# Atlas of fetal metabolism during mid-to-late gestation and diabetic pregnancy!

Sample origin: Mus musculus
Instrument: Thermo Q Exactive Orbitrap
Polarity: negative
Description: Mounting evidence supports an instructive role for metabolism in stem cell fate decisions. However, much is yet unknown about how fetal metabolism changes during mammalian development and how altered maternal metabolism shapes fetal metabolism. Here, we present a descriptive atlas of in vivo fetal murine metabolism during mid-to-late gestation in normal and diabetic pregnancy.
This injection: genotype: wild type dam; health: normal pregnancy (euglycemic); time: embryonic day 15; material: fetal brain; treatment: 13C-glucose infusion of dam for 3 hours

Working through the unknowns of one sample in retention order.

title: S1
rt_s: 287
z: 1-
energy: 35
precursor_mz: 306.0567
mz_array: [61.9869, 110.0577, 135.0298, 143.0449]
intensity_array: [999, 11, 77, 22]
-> Likely inorganic or metal-containing ion. This scan alone may not settle the call.

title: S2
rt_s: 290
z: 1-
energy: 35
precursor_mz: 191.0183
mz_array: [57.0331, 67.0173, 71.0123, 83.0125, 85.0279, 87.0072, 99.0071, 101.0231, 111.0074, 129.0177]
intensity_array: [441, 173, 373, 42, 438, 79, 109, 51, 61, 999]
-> The ion is C6H7O7-. Some main peaks are unassigned, so the spectrum may be mixed.

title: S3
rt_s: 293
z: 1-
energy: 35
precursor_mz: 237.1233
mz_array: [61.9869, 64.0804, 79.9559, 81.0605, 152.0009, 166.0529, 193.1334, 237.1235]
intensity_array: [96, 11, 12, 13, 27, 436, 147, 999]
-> Ion formula probably C12H17N2O3-. This scan alone may not settle the call.

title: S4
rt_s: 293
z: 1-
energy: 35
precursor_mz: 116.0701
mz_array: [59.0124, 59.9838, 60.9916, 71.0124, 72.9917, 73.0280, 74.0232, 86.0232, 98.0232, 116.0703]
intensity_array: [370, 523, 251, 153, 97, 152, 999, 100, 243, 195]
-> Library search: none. No formula scored well. Precursor loses C3H6 to 74.0232, C2H7N to 71.0124.

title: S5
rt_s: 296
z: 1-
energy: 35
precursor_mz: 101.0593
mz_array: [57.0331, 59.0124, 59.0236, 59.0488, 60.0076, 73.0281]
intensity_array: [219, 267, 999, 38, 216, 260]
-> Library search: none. No formula scored well. The spectrum may be mixed.

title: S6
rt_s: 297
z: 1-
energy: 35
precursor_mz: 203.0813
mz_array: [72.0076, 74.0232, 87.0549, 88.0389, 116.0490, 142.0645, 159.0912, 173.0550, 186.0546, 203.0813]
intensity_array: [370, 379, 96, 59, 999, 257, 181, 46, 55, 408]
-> Ion formula probably C11H11N2O2-. The call may need more than this one scan. Some main peaks are unassigned, so the spectrum may be mixed.

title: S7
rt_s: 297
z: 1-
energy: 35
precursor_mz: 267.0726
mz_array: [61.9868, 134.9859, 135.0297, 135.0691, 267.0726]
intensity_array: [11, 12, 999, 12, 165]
label: [null, null, "C4H7O5-", null, "C10H11N4O5- precursor"]
-> Likely Inosine, O=c1nc[nH]c2c1ncn2C1OC(CO)C(O)C1O (C10H12N4O5, [M-H]-).
Candidates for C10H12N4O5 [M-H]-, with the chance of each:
- Inosine, O=c1nc[nH]c2c1ncn2C1OC(CO)C(O)C1O, p=74%
- Allopurinol riboside, OCC1OC(n2ncc3c(O)ncnc32)C(O)C1O, p=6%
- none of these, p=20%

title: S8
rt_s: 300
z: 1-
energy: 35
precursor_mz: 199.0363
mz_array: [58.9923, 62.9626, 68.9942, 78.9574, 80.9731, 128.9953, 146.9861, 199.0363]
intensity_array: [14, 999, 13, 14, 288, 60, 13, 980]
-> Ion formula probably C5H12O6P-. Some main peaks are unassigned, so the spectrum may be mixed.

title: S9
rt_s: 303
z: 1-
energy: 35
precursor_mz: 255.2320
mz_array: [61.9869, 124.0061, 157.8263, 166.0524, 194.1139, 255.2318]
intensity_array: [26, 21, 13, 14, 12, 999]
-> The ion is C16H31O2-.

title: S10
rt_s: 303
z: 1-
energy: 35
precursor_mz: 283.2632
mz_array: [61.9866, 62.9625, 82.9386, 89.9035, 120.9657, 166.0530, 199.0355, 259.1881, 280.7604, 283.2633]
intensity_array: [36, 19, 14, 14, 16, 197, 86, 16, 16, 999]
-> Ion formula probably C18H35O2-.

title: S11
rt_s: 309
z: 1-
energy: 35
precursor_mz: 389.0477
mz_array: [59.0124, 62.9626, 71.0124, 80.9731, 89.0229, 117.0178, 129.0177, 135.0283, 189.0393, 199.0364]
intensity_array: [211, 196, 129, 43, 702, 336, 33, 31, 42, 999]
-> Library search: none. No formula scored well.

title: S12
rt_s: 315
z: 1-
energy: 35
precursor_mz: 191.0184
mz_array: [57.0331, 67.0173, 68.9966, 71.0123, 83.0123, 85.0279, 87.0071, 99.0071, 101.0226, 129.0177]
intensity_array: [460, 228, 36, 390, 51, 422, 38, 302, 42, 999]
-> The ion is C6H7O7-. Some main peaks are unassigned, so the spectrum may be mixed.

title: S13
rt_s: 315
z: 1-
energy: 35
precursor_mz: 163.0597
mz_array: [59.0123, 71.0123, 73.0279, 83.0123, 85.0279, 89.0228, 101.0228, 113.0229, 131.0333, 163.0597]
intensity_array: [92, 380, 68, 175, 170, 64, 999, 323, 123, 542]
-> The ion is C6H11O5-. Some main peaks are unassigned, so the spectrum may be mixed.

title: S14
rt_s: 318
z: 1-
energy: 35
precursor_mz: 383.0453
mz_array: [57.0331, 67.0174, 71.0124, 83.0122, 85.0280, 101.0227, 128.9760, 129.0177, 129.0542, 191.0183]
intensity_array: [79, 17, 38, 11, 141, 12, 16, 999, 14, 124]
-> The ion is C12H15O14-. This ion alone may not settle the call. Some main peaks are unassigned, so the spectrum may be mixed.

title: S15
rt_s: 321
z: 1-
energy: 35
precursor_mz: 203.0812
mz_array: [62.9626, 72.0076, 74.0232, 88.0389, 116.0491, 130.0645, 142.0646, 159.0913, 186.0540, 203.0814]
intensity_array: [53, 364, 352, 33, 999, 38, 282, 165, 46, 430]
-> Ion formula probably C11H11N2O2-. The call may need more than this one scan.

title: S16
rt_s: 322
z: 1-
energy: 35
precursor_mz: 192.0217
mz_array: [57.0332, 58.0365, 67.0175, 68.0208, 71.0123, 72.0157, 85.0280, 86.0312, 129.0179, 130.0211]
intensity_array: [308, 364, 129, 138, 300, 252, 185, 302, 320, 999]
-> Ion formula probably C6H7O7-. What was isolated is the M+1 isotope of that ion.

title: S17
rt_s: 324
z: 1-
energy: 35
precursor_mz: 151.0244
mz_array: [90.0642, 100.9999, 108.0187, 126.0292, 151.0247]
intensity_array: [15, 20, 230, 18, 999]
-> Ion formula probably C4H7O6-.

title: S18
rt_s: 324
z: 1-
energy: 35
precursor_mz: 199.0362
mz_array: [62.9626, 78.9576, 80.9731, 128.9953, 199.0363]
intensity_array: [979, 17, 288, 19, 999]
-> Ion formula probably C5H12O6P-. Some main peaks are unassigned, so the spectrum may be mixed.

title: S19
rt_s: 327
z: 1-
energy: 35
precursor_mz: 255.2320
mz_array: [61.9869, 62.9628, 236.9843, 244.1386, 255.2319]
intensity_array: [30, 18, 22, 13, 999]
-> The ion is C16H31O2-.

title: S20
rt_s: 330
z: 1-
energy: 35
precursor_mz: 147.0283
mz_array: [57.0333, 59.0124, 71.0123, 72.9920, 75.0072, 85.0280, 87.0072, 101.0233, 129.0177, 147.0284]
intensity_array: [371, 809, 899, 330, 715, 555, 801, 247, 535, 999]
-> The ion is C5H7O5-.

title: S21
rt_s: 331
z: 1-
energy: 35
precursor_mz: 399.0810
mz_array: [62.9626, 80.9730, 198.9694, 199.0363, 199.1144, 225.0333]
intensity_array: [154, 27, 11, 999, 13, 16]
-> The ion at 199.0363 would be the monomer if this is a proton-bound dimer. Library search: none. Ranked ion formulas (unconfirmed): C11H19N4O10S-, score 0.10.

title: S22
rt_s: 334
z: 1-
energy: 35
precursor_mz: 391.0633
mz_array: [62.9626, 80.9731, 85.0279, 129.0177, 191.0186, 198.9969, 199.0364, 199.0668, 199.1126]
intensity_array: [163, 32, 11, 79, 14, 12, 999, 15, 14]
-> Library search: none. No formula scored well.

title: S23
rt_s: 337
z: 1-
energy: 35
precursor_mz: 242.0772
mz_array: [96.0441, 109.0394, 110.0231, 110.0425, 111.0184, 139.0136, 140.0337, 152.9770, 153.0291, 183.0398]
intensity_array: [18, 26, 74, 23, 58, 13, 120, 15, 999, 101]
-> The ion is C9H12N3O5-.

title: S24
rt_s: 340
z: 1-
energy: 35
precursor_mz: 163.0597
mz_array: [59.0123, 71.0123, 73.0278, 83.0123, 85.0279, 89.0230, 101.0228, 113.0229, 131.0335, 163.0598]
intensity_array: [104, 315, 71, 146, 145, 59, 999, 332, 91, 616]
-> The ion is C6H11O5-. Some main peaks are unassigned, so the spectrum may be mixed.

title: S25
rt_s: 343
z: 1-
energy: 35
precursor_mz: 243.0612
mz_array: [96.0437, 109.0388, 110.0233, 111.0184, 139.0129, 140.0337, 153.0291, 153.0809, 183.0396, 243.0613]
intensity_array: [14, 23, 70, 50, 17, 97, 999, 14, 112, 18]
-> The ion is C9H11N2O6-.

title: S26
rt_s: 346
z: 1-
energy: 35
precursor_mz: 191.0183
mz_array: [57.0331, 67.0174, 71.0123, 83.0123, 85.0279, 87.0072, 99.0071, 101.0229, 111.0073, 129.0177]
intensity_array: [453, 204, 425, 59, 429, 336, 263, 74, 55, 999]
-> The ion is C6H7O7-. Some main peaks are unassigned, so the spectrum may be mixed.

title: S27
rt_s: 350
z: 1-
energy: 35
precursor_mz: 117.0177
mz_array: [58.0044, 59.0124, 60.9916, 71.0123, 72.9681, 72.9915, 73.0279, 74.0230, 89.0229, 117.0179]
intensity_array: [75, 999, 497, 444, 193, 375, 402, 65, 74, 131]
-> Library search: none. No formula scored well. Precursor loses CO2 to 73.0279, CH2O2 to 71.0123. The spectrum may be mixed.

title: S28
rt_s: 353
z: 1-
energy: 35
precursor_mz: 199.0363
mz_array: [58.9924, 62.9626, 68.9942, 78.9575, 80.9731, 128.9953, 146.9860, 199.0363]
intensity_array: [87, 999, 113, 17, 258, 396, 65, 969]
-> Ion formula probably C5H12O6P-. Some main peaks are unassigned, so the spectrum may be mixed.

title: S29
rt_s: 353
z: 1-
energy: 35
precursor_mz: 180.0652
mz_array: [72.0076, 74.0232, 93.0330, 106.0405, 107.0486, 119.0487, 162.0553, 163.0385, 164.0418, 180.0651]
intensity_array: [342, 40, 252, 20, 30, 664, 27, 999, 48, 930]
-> The ion is C9H10NO3-. This scan alone may not settle the call.

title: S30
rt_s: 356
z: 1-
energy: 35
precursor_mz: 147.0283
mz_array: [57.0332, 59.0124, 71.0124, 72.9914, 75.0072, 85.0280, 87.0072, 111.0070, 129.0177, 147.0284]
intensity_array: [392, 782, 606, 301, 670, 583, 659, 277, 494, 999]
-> The ion is C5H7O5-. Some main peaks are unassigned, so the spectrum may be mixed.

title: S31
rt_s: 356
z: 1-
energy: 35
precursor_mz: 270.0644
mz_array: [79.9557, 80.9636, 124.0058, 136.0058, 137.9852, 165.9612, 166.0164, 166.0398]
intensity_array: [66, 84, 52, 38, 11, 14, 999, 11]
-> Likely formula C8H17NO7S ([M-H]-, ion C8H16NO7S-).

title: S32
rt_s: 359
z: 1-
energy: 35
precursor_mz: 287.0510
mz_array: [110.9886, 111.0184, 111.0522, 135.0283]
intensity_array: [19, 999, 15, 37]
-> Ion formula probably C10H11N2O8-.

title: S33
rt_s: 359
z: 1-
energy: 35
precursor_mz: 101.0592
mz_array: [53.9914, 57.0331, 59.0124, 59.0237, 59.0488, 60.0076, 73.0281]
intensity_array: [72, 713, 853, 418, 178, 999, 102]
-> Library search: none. No formula scored well. Precursor loses C3H6 to 59.0124. The spectrum may be mixed.

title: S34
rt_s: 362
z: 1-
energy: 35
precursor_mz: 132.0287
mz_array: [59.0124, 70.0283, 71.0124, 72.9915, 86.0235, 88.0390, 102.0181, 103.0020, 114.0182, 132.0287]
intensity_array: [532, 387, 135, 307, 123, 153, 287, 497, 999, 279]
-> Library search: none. No formula scored well. Precursor loses H2O to 114.0182, CH2O to 102.0181, CO2 to 88.0390, CH2O2 to 86.0235.
